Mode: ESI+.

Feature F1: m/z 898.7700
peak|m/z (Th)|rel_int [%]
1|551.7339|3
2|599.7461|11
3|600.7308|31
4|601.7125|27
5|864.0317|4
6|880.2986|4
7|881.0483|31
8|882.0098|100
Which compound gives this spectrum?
Ion formula probably C57H102NO6+. What was isolated is the M+2 isotope of that ion. Observed at 69.6 min.

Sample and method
Sample origin: Homo sapiens
MS platform: LTQ Orbitrap Velos
Preparation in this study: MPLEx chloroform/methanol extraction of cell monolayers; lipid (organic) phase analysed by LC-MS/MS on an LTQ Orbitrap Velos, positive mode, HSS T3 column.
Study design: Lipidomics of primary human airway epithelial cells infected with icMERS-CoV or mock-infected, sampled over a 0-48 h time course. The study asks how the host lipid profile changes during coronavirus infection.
Sample: material: primary human airway epithelial cells; time: 36 h; treatment: icMERS-CoV infection; method: lipidomics LC-MS/MS positive mode, HSS T3 column, LTQ Orbitrap Velos
Title: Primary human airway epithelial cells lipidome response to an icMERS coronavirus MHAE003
